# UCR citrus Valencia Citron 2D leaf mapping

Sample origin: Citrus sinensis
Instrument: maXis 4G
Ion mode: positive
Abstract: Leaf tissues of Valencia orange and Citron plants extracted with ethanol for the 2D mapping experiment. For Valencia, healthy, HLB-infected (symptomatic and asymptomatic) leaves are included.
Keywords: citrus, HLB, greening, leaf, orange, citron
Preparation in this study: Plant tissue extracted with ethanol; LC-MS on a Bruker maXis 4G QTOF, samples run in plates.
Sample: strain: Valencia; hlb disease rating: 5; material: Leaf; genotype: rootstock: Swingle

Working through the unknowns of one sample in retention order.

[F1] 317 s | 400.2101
above 50% of base peak at m/z 243.0984 [C15H15O3+], 400.2129 [C23H30NO5+ (precursor)].
15-50% at m/z 255.1008 [C16H15O3+], 355.1591.
4-15% at m/z 137.0989, 139.1212, 177.0340, 177.1223, 187.0340, 189.0495, 201.0513, 221.1150 [C13H17O3+], 224.0829, 226.1316, 239.0228, 244.1174 [C11H18NO5+], 253.1137, 256.1057, 269.0694, 272.0370, 280.1223, 291.1393, 296.0624, 298.8474, 300.1140, 330.9355, 336.1341, 337.0663, 343.0364, 343.1448, 356.1566, 361.1729, 367.1487, 390.1822, 396.8969, 398.2567.
Best ion formula, uncertain: C23H30NO5+.

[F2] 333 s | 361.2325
above 50% of base peak at m/z 259.1650 [C15H24NaO2+], 361.2332 [C20H34NaO4+ (precursor)].
15-50% at m/z 81.0299 [C3H6NaO+], 125.0552 [C5H10NaO2+], 201.1217 [C12H18NaO+], 259.0940, 260.1738.
4-15% at m/z 99.0445 [C5H7O2+], 127.1123, 144.0695, 152.1163, 170.9830, 180.1436, 189.0482, 195.0532, 198.0674, 210.0600, 219.1839, 229.0823, 231.0897, 244.1067, 259.7524, 260.0963, 262.9239, 266.0628, 286.8874, 302.0689, 327.1626, 337.0431, 337.3734, 338.8992, 339.0316, 340.0537, 343.1451, 348.1327, 357.1496.
Best ion formula, uncertain: C20H34NaO4+.

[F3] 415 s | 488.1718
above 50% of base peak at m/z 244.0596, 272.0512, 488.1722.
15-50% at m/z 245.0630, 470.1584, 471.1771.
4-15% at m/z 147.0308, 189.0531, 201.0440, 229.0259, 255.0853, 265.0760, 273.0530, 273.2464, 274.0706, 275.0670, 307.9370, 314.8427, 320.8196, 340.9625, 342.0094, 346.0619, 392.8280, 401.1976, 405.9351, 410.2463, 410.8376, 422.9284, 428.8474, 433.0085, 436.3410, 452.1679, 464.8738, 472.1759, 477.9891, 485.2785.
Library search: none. Candidate ion formulas, none certain: C28H26NO7+, score 0.27; C25H30NO7S+, score 0.26. Mass differences fit H2O to 470.1584.

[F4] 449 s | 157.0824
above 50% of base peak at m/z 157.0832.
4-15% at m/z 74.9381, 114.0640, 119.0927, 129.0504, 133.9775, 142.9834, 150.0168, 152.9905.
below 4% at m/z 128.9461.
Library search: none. Formula: undetermined. Mass differences fit C2H4 to 129.0504. Low-mass fragments fit 114.0640 C4H8N3O+.

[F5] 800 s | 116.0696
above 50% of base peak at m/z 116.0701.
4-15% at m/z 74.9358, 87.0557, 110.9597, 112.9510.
Best ion formula, uncertain: C5H10NO2+.
